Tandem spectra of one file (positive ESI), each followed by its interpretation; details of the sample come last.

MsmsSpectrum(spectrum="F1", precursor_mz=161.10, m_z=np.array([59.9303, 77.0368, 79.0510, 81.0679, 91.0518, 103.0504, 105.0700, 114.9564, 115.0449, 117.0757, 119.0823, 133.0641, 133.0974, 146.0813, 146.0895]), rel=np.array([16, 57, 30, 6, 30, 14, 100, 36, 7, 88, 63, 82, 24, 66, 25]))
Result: Unassigned. Elutes at 1106 s.

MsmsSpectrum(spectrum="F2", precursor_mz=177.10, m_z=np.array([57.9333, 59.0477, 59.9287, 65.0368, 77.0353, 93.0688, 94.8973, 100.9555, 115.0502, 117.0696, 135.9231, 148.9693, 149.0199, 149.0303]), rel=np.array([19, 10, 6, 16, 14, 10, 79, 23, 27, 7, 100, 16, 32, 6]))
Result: Unknown. Elutes at 1106 s.

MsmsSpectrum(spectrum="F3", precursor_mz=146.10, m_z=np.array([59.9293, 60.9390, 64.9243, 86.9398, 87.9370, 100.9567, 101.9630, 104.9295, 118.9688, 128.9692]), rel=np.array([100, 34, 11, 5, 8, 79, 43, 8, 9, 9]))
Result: Likely inorganic or metal-containing ion. Estimated probability 0.80. Elutes at 1106 s.

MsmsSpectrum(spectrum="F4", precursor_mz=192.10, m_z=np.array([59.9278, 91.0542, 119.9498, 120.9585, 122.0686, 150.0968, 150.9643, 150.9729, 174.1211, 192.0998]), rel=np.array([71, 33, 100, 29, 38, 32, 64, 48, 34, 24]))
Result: Likely inorganic or metal-containing ion. This scan alone may not settle the call. Estimated probability 0.78. Elutes at 1106 s.

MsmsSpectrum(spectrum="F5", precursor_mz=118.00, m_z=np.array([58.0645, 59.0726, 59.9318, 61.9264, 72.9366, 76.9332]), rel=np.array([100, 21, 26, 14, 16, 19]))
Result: Likely inorganic or metal-containing ion. This scan alone may not settle the call. Estimated probability 0.78. Elutes at 1106 s.

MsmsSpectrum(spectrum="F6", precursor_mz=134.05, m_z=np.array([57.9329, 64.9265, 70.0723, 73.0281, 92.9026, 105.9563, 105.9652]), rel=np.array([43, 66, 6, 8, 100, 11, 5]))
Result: Likely inorganic or metal-containing ion. Estimated probability 0.80. Elutes at 1105 s.

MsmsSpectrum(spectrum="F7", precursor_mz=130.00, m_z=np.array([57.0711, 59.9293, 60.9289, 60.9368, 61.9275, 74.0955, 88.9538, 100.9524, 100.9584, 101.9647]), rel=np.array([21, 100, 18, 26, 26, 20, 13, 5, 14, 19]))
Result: Likely inorganic or metal-containing ion. Estimated probability 0.80. Elutes at 1107 s.

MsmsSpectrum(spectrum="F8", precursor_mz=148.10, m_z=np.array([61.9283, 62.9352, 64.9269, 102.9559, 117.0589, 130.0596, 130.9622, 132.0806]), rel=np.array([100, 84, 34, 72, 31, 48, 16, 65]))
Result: Likely inorganic or metal-containing ion. This scan alone may not settle the call. Estimated probability 0.78. Elutes at 1106 s.

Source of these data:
Source: Mus musculus
MS platform: ABI Sciex 5600 TripleTOF
Sample metadata: material: serum; treatment: PCB126; genotype: wild type; chromatography: Reversed phase; ACQUITY UPLC BEH C18 (100 x 2.1mm,1.7um)
Data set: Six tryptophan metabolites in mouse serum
